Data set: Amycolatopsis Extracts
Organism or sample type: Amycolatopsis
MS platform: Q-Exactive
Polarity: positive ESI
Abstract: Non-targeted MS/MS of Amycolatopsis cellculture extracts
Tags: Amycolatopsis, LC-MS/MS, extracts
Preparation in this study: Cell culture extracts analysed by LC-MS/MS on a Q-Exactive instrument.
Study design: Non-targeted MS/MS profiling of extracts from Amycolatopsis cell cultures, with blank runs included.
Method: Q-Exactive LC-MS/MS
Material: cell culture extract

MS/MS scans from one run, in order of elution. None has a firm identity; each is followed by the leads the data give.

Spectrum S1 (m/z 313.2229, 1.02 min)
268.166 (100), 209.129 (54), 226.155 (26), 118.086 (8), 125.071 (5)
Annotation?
Losses from the precursor: C2H7N to 268.166. Candidate ion formulas, none certain: C15H29N4O3+ 0.58. If right, neutral C15H28N4O3, [M+H]+. Assuming C15H29N4O3+: assigned ions: 268.166 C13H22N3O3+, 226.155 C11H20N3O2+, 209.129 C11H17N2O2+, 125.071 C6H9N2O+, 118.086 C5H12NO2+.

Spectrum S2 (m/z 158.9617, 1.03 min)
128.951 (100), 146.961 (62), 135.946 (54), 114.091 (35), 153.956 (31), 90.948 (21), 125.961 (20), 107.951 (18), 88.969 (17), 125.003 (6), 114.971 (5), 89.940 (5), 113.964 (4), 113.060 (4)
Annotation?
Likely inorganic or metal-containing ion. (p = 0.80)

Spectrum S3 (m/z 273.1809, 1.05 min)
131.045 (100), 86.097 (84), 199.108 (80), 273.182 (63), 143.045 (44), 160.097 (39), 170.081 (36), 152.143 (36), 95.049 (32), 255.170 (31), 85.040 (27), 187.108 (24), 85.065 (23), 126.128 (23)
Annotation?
Likely formula C13H24N2O4 ([M+H]+, ion C13H25N2O4+). (p = 0.75).
Peak assignments: 85.040 C3H5N2O+ | 85.065 C5H9O+ | 86.097 C5H12N+ | 95.049 C6H7O+ | 126.128 C8H16N+ | 131.045 C4H7N2O3+ | 143.045 C5H7N2O3+ | 152.143 C10H18N+ | 160.097 C7H14NO3+ | 170.081 C8H12NO3+ | 187.108 C8H15N2O3+ | 199.108 C9H15N2O3+ | 255.170 C13H23N2O3+ | 273.182 C13H25N2O4+ precursor

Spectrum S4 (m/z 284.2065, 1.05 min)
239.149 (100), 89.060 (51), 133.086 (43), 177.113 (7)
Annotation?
Tentatively 3,6,9,12,15-Pentaoxaheptadecan-1-ol, CCOCCOCCOCCOCCOCCO (C12H26O6, [M+NH4]+). (p = 0.55).
Peak assignments: 89.060 C4H9O2+ | 133.086 C6H13O3+ | 239.149 C10H23O6+
Possible structures for C12H26O6 [M+NH4]+ (probability): 3,6,9,12,15-Pentaoxaheptadecan-1-ol, CCOCCOCCOCCOCCOCCO (55%) | something else (45%)

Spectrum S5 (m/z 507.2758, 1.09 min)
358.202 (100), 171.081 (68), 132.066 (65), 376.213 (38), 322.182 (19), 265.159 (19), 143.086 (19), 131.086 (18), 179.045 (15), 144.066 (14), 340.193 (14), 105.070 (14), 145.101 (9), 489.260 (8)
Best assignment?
Fragments with one fitting formula: 145.101 C11H13+, 144.066 C6H10NO3+, 143.086 C11H11+, 132.066 C5H10NO3+, 131.086 C10H11+, 105.070 C8H9+.

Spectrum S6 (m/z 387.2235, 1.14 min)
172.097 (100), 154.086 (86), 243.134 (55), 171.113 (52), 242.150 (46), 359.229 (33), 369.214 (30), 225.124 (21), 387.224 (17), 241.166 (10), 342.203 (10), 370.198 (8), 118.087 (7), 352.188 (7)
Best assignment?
Likely formula C17H30N4O6 ([M+H]+, ion C17H31N4O6+). (p = 0.87).
Peak assignments: 118.087 C5H12NO2+ | 154.086 C8H12NO2+ | 171.113 C8H15N2O2+ | 172.097 C8H14NO3+ | 225.124 C11H17N2O3+ | 241.166 C11H21N4O2+ | 242.150 C11H20N3O3+ | 243.134 C11H19N2O4+ | 342.203 C16H28N3O5+ | 352.188 C17H26N3O5+ | 359.229 C16H31N4O5+ | 369.214 C17H29N4O5+ | 370.198 C17H28N3O6+ | 387.224 C17H31N4O6+ precursor

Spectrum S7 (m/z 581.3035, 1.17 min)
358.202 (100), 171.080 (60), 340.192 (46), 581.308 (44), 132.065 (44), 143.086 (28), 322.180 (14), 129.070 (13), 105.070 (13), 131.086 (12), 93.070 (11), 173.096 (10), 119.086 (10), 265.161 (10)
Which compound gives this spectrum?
Fragments with one fitting formula: 143.086 C11H11+, 132.065 C5H10NO3+, 131.086 C10H11+, 129.070 C10H9+, 119.086 C9H11+, 105.070 C8H9+, 93.070 C7H9+.

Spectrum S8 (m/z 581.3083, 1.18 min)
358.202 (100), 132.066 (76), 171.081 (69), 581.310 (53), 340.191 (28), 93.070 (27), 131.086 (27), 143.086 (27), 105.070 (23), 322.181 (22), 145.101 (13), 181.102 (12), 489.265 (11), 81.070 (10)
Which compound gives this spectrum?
Fragments with one fitting formula: 145.101 C11H13+, 143.086 C11H11+, 132.066 C5H10NO3+, 131.086 C10H11+, 105.070 C8H9+, 93.070 C7H9+, 81.070 C6H9+.

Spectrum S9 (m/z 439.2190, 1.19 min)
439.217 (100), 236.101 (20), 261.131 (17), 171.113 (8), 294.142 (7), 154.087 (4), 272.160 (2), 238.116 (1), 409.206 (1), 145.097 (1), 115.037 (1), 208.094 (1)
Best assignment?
Fragments with one fitting formula: 154.087 C8H12NO2+, 145.097 C6H13N2O2+. Candidate ion formulas, none certain: C20H31N4O7+ 0.11.

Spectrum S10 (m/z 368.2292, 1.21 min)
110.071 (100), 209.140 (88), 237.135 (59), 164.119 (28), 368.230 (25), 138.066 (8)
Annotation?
Likely formula C17H29N5O4 ([M+H]+, ion C17H30N5O4+). (p = 0.96).
Peak assignments: 110.071 C5H8N3+ | 138.066 C6H8N3O+ | 164.119 C9H14N3+ | 209.140 C10H17N4O+ | 237.135 C11H17N4O2+ | 368.230 C17H30N5O4+ precursor
Possible structures for C17H29N5O4 [M+H]+ (probability): CCC(C)C(NC(=O)C(NC(=O)C(N)Cc1cnc[nH]1)C(C)C)C(=O)O (17%) | CC(C)CC(NC(=O)C(NC(=O)C(N)Cc1cnc[nH]1)C(C)C)C(=O)O (6%) | something else (77%)

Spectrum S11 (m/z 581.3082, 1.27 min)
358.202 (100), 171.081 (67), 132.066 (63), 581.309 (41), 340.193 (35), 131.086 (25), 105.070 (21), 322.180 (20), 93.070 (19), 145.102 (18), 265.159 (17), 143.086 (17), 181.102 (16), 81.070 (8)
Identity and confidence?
Fragments with one fitting formula: 145.102 C11H13+, 143.086 C11H11+, 132.066 C5H10NO3+, 131.086 C10H11+, 105.070 C8H9+, 93.070 C7H9+, 81.070 C6H9+. Candidate ion formulas, none certain: C29H45N2O10+ 0.14.

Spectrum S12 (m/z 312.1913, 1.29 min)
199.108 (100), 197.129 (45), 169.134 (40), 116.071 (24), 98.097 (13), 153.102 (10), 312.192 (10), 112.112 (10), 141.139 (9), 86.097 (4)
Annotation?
Likely formula C15H25N3O4 ([M+H]+, ion C15H26N3O4+). Class: Carboxylic acids and derivatives. (p = 0.87).
Peak assignments: 86.097 C5H12N+ | 98.097 C6H12N+ | 112.112 C7H14N+ | 116.071 C5H10NO2+ | 141.139 C8H17N2+ | 153.102 C8H13N2O+ | 169.134 C9H17N2O+ | 197.129 C10H17N2O2+ | 199.108 C9H15N2O3+ | 312.192 C15H26N3O4+ precursor
Possible structures for C15H25N3O4 [M+H]+ (probability): CC(C)CC1NC(C)N(CC(=O)N2CCCC2C(=O)O)C1=O (in silico) (14%) | CC=C(NC(=O)C(N)CC(C)C)C(=O)N1CCCC1C(=O)O (in silico) (3%) | something else (83%)

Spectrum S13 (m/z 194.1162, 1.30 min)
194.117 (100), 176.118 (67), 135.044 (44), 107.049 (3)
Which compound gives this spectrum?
Best ion formula, uncertain: C11H16NO2+.

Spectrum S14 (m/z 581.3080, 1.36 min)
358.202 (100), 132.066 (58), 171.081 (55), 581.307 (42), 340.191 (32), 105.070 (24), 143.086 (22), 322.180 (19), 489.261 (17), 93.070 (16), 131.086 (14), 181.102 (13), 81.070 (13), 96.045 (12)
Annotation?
Fragments with one fitting formula: 143.086 C11H11+, 132.066 C5H10NO3+, 131.086 C10H11+, 105.070 C8H9+, 96.045 C5H6NO+, 93.070 C7H9+, 81.070 C6H9+. Candidate ion formulas, none certain: C29H45N2O10+ 0.11.

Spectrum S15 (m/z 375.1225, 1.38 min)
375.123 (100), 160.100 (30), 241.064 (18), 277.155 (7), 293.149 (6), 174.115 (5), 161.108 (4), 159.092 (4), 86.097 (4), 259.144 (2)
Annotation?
Candidate ion formulas, none certain: C15H23N2O7S+ 0.56. If right, neutral C15H22N2O7S, [M+H]+. Assuming C15H23N2O7S+: assigned ions: 293.149 C15H21N2O4+, 277.155 C15H21N2O3+, 241.064 C10H13N2O3S+, 161.108 C10H13N2+, 159.092 C10H11N2+, 86.097 C5H12N+.

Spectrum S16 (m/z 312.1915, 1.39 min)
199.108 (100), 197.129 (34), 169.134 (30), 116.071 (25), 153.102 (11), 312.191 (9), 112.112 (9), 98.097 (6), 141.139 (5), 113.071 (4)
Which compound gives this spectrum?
Likely formula C15H25N3O4 ([M+H]+, ion C15H26N3O4+). Class: Carboxylic acids and derivatives. (p = 0.87).
Peak assignments: 98.097 C6H12N+ | 112.112 C7H14N+ | 113.071 C5H9N2O+ | 116.071 C5H10NO2+ | 141.139 C8H17N2+ | 153.102 C8H13N2O+ | 169.134 C9H17N2O+ | 197.129 C10H17N2O2+ | 199.108 C9H15N2O3+ | 312.191 C15H26N3O4+ precursor
Possible structures for C15H25N3O4 [M+H]+ (probability): CC(C)CC1NC(C)N(CC(=O)N2CCCC2C(=O)O)C1=O (in silico) (14%) | CC=C(NC(=O)C(N)CC(C)C)C(=O)N1CCCC1C(=O)O (in silico) (3%) | something else (83%)

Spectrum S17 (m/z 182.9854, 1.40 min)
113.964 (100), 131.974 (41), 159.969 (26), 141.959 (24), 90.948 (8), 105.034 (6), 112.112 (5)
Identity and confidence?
Likely inorganic or metal-containing ion. (p = 0.80)

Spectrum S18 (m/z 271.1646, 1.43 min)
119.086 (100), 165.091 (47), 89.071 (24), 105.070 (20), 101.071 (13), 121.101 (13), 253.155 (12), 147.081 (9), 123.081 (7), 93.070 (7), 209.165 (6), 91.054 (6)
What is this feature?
Best ion formula, uncertain: C13H23N2O4+. This scan alone may not settle the call. (p = 0.72).
Peak assignments: 89.071 C3H9N2O+ | 91.054 C7H7+ | 93.070 C7H9+ | 101.071 C4H9N2O+ | 105.070 C8H9+ | 119.086 C9H11+ | 121.101 C9H13+ | 123.081 C8H11O+ | 147.081 C10H11O+ | 165.091 C10H13O2+ | 209.165 C12H21N2O+ | 253.155 C13H21N2O3+

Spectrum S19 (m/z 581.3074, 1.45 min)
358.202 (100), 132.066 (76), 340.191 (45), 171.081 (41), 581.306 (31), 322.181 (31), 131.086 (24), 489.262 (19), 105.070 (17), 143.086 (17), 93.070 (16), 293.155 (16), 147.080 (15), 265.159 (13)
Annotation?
Fragments with one fitting formula: 143.086 C11H11+, 132.066 C5H10NO3+, 131.086 C10H11+, 105.070 C8H9+, 93.070 C7H9+. Candidate ion formulas, none certain: C29H45N2O10+ 0.16.

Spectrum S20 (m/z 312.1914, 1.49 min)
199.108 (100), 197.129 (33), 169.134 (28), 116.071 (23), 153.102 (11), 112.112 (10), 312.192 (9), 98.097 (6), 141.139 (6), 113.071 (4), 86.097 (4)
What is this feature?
Likely formula C15H25N3O4 ([M+H]+, ion C15H26N3O4+). (p = 0.87).
Peak assignments: 86.097 C5H12N+ | 98.097 C6H12N+ | 112.112 C7H14N+ | 113.071 C5H9N2O+ | 116.071 C5H10NO2+ | 141.139 C8H17N2+ | 153.102 C8H13N2O+ | 169.134 C9H17N2O+ | 197.129 C10H17N2O2+ | 199.108 C9H15N2O3+ | 312.192 C15H26N3O4+ precursor
Possible structures for C15H25N3O4 [M+H]+ (probability): CC(C)CC1NC(C)N(CC(=O)N2CCCC2C(=O)O)C1=O (in silico) (14%) | CC=C(NC(=O)C(N)CC(C)C)C(=O)N1CCCC1C(=O)O (in silico) (3%) | something else (83%)

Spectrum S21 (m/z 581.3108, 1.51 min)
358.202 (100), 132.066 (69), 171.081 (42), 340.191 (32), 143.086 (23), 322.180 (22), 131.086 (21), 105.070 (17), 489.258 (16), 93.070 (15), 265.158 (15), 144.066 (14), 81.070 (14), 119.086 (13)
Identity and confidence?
Fragments with one fitting formula: 144.066 C6H10NO3+, 143.086 C11H11+, 132.066 C5H10NO3+, 131.086 C10H11+, 119.086 C9H11+, 105.070 C8H9+, 93.070 C7H9+, 81.070 C6H9+.

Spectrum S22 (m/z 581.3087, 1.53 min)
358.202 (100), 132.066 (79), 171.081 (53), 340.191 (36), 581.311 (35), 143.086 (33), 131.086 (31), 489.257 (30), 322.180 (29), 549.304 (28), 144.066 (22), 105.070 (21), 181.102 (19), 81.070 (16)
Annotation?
Best ion formula, uncertain: C29H45N2O10+. This scan alone may not settle the call. (p = 0.80).
Peak assignments: 81.070 C6H9+ | 105.070 C8H9+ | 131.086 C10H11+ | 132.066 C5H10NO3+ | 143.086 C11H11+ | 144.066 C6H10NO3+ | 171.081 C12H11O+ | 181.102 C14H13+ | 340.191 C21H26NO3+ | 358.202 C21H28NO4+ | 489.257 C23H39NO10+• | 581.311 C29H45N2O10+ precursor

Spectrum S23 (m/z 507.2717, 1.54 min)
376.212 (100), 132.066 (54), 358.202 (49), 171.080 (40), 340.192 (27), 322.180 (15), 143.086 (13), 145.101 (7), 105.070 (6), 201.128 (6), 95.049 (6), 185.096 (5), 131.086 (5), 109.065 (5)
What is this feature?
Likely formula C26H38N2O8 ([M+H]+, ion C26H39N2O8+). Class: Organooxygen compounds. (p = 0.77).
Peak assignments: 95.049 C6H7O+ | 105.070 C8H9+ | 109.065 C7H9O+ | 131.086 C10H11+ | 132.066 C5H10NO3+ | 143.086 C11H11+ | 145.101 C11H13+ | 171.080 C12H11O+ | 185.096 C13H13O+ | 201.128 C14H17O+ | 340.192 C21H26NO3+ | 358.202 C21H28NO4+ | 376.212 C21H30NO5+
Possible structures for C26H38N2O8 [M+H]+ (probability): Macrotermycin D, CC1CNC(=O)C2C3C=CC(C)(O)C(OC4OCC(O)C(O)C4N)C=CC=CC3C=CC2C(O)C1O (10%) | Macrotermycin C, CC1CNC(=O)C=CC=CC(C)(O)C(OC2OCC(O)C(O)C2N)C=CC=CC=CC=CC(O)C1O (6%) | something else (84%)

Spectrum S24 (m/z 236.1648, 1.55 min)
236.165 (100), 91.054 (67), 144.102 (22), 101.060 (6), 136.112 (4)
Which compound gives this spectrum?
Likely formula C14H22NO2 ([M]+, ion C14H22NO2+). (p = 0.72).
Peak assignments: 91.054 C7H7+ | 101.060 C5H9O2+ | 136.112 C9H14N+ | 144.102 C7H14NO2+ | 236.165 C14H22NO2+ precursor
Possible structures for C14H22NO2 [M]+ (probability): C[N+](C)(CCCCC(=O)O)Cc1ccccc1 (in silico) (17%) | something else (83%)

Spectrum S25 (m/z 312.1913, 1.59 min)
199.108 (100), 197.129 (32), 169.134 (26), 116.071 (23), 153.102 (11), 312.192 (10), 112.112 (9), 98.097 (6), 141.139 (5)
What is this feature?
Likely formula C15H25N3O4 ([M+H]+, ion C15H26N3O4+). (p = 0.87).
Peak assignments: 98.097 C6H12N+ | 112.112 C7H14N+ | 116.071 C5H10NO2+ | 141.139 C8H17N2+ | 153.102 C8H13N2O+ | 169.134 C9H17N2O+ | 197.129 C10H17N2O2+ | 199.108 C9H15N2O3+ | 312.192 C15H26N3O4+ precursor
Possible structures for C15H25N3O4 [M+H]+ (probability): CC(C)CC1NC(C)N(CC(=O)N2CCCC2C(=O)O)C1=O (in silico) (14%) | CC=C(NC(=O)C(N)CC(C)C)C(=O)N1CCCC1C(=O)O (in silico) (3%) | something else (83%)

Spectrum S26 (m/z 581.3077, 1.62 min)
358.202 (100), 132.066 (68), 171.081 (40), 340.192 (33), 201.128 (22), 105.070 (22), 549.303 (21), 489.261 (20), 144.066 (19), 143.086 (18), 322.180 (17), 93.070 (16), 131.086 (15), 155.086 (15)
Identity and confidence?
Fragments with one fitting formula: 155.086 C12H11+, 144.066 C6H10NO3+, 143.086 C11H11+, 132.066 C5H10NO3+, 131.086 C10H11+, 105.070 C8H9+, 93.070 C7H9+.

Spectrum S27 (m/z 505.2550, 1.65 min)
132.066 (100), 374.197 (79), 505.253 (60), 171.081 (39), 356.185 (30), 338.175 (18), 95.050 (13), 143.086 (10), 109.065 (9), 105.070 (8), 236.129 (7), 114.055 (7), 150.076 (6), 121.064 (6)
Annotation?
Likely formula C26H36N2O8 ([M+H]+, ion C26H37N2O8+). Class: Organooxygen compounds. (p = 0.81).
Peak assignments: 95.050 C6H7O+ | 105.070 C8H9+ | 109.065 C7H9O+ | 114.055 C5H8NO2+ | 121.064 C8H9O+ | 132.066 C5H10NO3+ | 143.086 C11H11+ | 150.076 C5H12NO4+ | 171.081 C12H11O+ | 236.129 C13H18NO3+ | 338.175 C21H24NO3+ | 356.185 C21H26NO4+ | 374.197 C21H28NO5+ | 505.253 C26H37N2O8+ precursor

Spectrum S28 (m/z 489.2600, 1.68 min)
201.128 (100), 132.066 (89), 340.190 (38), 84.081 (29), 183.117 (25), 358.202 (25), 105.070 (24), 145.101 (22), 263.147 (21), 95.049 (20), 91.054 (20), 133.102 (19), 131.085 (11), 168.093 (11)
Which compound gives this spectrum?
Likely formula C26H36N2O7 ([M+H]+, ion C26H37N2O7+). (p = 0.84).
Peak assignments: 84.081 C5H10N+ | 91.054 C7H7+ | 95.049 C6H7O+ | 105.070 C8H9+ | 131.085 C10H11+ | 132.066 C5H10NO3+ | 133.102 C10H13+ | 145.101 C11H13+ | 168.093 C13H12+• | 183.117 C14H15+ | 201.128 C14H17O+ | 340.190 C21H26NO3+ | 358.202 C21H28NO4+
Possible structures for C26H38N2O8 [M+H-H2O]+ (probability): Macrotermycin C, CC1CNC(=O)C=CC=CC(C)(O)C(OC2OCC(O)C(O)C2N)C=CC=CC=CC=CC(O)C1O (10%) | something else (90%)

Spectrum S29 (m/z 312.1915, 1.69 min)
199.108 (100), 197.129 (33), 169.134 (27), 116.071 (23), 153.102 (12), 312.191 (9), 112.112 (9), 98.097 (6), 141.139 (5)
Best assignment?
Likely formula C15H25N3O4 ([M+H]+, ion C15H26N3O4+). (p = 0.87).
Peak assignments: 98.097 C6H12N+ | 112.112 C7H14N+ | 116.071 C5H10NO2+ | 141.139 C8H17N2+ | 153.102 C8H13N2O+ | 169.134 C9H17N2O+ | 197.129 C10H17N2O2+ | 199.108 C9H15N2O3+ | 312.191 C15H26N3O4+ precursor
Possible structures for C15H25N3O4 [M+H]+ (probability): CC(C)CC1NC(C)N(CC(=O)N2CCCC2C(=O)O)C1=O (in silico) (14%) | CC=C(NC(=O)C(N)CC(C)C)C(=O)N1CCCC1C(=O)O (in silico) (3%) | something else (83%)
